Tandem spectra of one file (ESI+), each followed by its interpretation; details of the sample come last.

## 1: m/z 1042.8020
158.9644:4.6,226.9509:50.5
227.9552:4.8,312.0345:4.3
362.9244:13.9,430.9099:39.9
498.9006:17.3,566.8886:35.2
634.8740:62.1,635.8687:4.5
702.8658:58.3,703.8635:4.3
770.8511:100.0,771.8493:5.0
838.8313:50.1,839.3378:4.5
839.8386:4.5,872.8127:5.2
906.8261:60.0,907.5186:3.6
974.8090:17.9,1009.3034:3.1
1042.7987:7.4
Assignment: Probably not a sample metabolite as such: salt cluster ion, C15H13O28F3Na15+. Confidence 0.73. Observed at 18.4 min.

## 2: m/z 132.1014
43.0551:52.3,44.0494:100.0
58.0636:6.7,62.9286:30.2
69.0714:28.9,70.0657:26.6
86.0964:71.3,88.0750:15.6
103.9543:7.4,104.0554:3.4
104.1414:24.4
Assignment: Tentatively Leucine, CC(C)CC(N)C(=O)O or a related isomer (C6H13NO2, [M+H]+). Confidence 0.63. Observed at 19.1 min.
Assigned peaks: 43.0551 C3H7+ (loss of C3H7NO2); 44.0494 C2H6N+ (loss of C4H8O2); 70.0657 C4H8N+ (loss of C2H6O2); 86.0964 C5H12N+ (loss of CH2O2); 88.0750 C4H10NO+ (loss of C2H4O)
Possible structures for C6H13NO2 [M+H]+ (probability): Leucine, CC(C)CC(N)C(=O)O, p=42%; none of these, p=58%

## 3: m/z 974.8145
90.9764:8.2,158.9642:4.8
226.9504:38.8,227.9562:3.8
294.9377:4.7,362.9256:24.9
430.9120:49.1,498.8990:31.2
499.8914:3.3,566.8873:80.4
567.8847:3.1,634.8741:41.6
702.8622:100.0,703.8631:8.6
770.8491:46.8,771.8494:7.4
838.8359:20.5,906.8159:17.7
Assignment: Probably not a sample metabolite as such: salt cluster ion, C14H14O28Na15+. Confidence 0.73. Observed at 18.4 min.

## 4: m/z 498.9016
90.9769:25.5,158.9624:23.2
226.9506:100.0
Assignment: Reads as inorganic or metal-containing ion. Confidence 0.80. Observed at 18.9 min.

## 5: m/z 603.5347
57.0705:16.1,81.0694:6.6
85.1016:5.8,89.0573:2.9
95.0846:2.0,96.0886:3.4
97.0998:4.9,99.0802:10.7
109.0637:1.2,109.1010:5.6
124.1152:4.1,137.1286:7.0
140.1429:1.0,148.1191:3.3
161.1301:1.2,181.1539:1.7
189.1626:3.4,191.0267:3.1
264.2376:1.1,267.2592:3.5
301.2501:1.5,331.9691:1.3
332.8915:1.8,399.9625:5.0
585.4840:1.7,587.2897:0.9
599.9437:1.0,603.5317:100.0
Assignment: Tentative composition C39H71O4+. Confidence 0.58. Observed at 19.0 min.
Assigned peaks: 57.0705 C4H9+; 81.0694 C6H9+; 85.1016 C6H13+; 95.0846 C7H11+; 99.0802 C6H11O+; 109.0637 C7H9O+; 109.1010 C8H13+; 189.1626 C14H21+; 603.5317 precursor

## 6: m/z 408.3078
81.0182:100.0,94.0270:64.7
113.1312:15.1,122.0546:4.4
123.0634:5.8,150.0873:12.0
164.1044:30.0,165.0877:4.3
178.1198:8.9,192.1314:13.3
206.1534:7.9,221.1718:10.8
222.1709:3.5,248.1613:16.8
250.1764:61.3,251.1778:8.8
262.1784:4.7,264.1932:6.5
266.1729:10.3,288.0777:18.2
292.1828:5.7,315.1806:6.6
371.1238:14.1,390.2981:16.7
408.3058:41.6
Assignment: Tentative composition C22H43NNaO4+. Confidence 0.59. Observed at 18.7 min.
Assigned peaks: 81.0182 CH5O4+; 94.0270 C3H5NNaO+; 164.1044 C8H15NNaO+; 165.0877 C8H14NaO2+; 178.1198 C9H17NNaO+; 206.1534 C13H20NO+; 248.1613 C13H23NNaO2+; 250.1764 C13H25NNaO2+; 262.1784 C14H25NNaO2+; 264.1932 C14H27NNaO2+; 266.1729 C13H25NNaO3+; 390.2981 C22H41NNaO3+ (loss of H2O); 408.3058 precursor

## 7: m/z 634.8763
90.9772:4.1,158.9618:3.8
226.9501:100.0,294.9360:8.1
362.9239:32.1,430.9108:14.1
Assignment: Reads as inorganic or metal-containing ion. Confidence 0.80. Observed at 19.0 min.

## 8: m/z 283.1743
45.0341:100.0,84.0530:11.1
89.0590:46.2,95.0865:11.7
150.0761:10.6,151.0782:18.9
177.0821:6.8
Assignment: Tentative composition C12H27O7+. Another ion of the same compound would help confirm this. Confidence 0.65. Observed at 19.6 min.
Assigned peaks: 45.0341 C2H5O+; 89.0590 C4H9O2+

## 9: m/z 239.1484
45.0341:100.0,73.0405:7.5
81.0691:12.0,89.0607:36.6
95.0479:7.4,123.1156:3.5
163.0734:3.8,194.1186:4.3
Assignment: Likely pentaethylene glycol, OCCOCCOCCOCCOCCO (C10H22O6, [M+H]+). A better scan would help confirm this. Confidence 0.76. Observed at 19.4 min.
Assigned peaks: 45.0341 C2H5O+; 81.0691 C6H9+
Possible structures for C10H22O6 [M+H]+ (probability): pentaethylene glycol, OCCOCCOCCOCCOCCO, p=76%; none of these, p=24%

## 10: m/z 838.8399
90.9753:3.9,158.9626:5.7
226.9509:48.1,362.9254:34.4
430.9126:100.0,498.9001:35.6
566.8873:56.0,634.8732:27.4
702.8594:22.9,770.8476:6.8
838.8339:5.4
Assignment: Probably not a sample metabolite as such: salt cluster ion, C12H8O20F6Na11+. Confidence 0.92. Observed at 18.4 min.

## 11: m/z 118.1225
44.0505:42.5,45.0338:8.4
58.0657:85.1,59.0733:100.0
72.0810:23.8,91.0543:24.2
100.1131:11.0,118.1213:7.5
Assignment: Likely N,N-Diethylethanolamine, CCN(CC)CCO (C6H15NO, [M+H]+). Likely class: Organonitrogen compounds. Confidence 0.80. Observed at 19.9 min.
Assigned peaks: 45.0338 C2H5O+ (loss of C4H11N); 58.0657 C3H8N+ (loss of C3H8O); 72.0810 C4H10N+ (loss of C2H6O); 118.1213 precursor
Possible structures for C6H15NO [M+H]+ (probability): N,N-Diethylethanolamine, CCN(CC)CCO, p=80%; none of these, p=20%

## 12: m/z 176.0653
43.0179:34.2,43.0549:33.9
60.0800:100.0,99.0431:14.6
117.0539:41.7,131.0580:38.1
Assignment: Formula candidates: C5H10N3O4+, score 0.16. Small ions: 117.0539 C5H9O3+, 43.0179 C2H3O+. Observed at 19.7 min.

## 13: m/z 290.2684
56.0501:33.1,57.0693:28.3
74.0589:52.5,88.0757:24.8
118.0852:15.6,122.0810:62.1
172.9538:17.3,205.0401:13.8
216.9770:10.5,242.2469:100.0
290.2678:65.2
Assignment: Tentatively N,N-bis(2-hydroxyethyl)dodecan-1-amine oxide, CCCCCCCCCCCC[N+]([O-])(CCO)CCO or a related isomer (C16H35NO3, [M+H]+). Confidence 0.51. Observed at 19.6 min.
Assigned peaks: 56.0501 C3H6N+; 57.0693 C4H9+; 88.0757 C4H10NO+; 118.0852 C5H12NO2+; 122.0810 C4H12NO3+; 242.2469 C15H32NO+ (loss of CH4O2); 290.2678 precursor
Possible structures for C16H35NO3 [M+H]+ (probability): N,N-bis(2-hydroxyethyl)dodecan-1-amine oxide, CCCCCCCCCCCC[N+]([O-])(CCO)CCO, p=30%; none of these, p=70%

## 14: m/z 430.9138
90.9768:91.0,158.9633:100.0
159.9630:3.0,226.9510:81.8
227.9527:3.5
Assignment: Probably not a sample metabolite as such: salt cluster ion, C6H6O12Na7+. Confidence 0.84. Observed at 18.8 min.

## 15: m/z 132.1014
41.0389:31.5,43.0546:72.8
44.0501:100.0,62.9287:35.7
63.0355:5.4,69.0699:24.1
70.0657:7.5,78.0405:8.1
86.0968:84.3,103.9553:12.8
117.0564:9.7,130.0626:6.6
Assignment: Tentatively Leucine, CC(C)CC(N)C(=O)O or a related isomer (C6H13NO2, [M+H]+). Confidence 0.62. Observed at 19.7 min.
Assigned peaks: 41.0389 C3H5+ (loss of C3H9NO2); 43.0546 C3H7+ (loss of C3H7NO2); 44.0501 C2H6N+ (loss of C4H8O2); 69.0699 C5H9+ (loss of CH5NO2); 70.0657 C4H8N+ (loss of C2H6O2); 86.0968 C5H12N+ (loss of CH2O2)
Possible structures for C6H13NO2 [M+H]+ (probability): Leucine, CC(C)CC(N)C(=O)O, p=62%; Isoleucine, CCC(C)C(N)C(=O)O, p=13%; none of these, p=25%

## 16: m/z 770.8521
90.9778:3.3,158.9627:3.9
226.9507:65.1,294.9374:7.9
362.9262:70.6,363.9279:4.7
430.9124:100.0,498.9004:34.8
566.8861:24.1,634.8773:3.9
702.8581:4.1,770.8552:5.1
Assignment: Probably not a sample metabolite as such: salt cluster ion, C11H7O18F6Na10+. Confidence 0.90. Observed at 18.4 min.

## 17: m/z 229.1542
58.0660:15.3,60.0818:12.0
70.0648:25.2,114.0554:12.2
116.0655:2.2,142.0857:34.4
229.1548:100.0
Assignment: Tentatively Tmap, CC(C(=O)N1CCCC1C(=O)[O-])[N+](C)(C)C (C11H21N2O3, [M]+). Confidence 0.70. Observed at 19.0 min.
Assigned peaks: 58.0660 C3H8N+; 70.0648 C4H8N+; 114.0554 C5H8NO2+; 142.0857 C7H12NO2+ (loss of C4H9NO); 229.1548 precursor
Possible structures for C11H20N2O3 [M]+ (probability): Tmap, CC(C(=O)N1CCCC1C(=O)[O-])[N+](C)(C)C, p=70%; none of these, p=30%

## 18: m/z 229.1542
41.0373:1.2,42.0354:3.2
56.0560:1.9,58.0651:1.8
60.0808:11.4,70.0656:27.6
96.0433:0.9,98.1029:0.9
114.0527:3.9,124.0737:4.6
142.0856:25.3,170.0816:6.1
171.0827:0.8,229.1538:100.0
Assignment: Tentatively Tmap, CC(C(=O)N1CCCC1C(=O)[O-])[N+](C)(C)C (C11H21N2O3, [M]+). Confidence 0.70. Observed at 19.6 min.
Assigned peaks: 58.0651 C3H8N+; 60.0808 C3H10N+; 70.0656 C4H8N+; 142.0856 C7H12NO2+ (loss of C4H9NO); 170.0816 C8H12NO3+ (loss of C3H9N); 229.1538 precursor
Possible structures for C11H20N2O3 [M]+ (probability): Tmap, CC(C(=O)N1CCCC1C(=O)[O-])[N+](C)(C)C, p=70%; none of these, p=30%

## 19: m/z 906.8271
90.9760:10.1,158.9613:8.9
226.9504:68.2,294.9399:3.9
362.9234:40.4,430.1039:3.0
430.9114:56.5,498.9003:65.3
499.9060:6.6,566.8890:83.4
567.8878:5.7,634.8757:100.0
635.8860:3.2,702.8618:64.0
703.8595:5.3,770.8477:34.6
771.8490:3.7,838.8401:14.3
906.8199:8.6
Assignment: Probably not a sample metabolite as such: salt cluster ion, C13H13O26Na14+. Confidence 0.70. Observed at 18.4 min.

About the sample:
Organism: Homo sapiens
MS platform: 6545 Q-TOF LC/MS
This injection: dose: 5 uL injection
Study: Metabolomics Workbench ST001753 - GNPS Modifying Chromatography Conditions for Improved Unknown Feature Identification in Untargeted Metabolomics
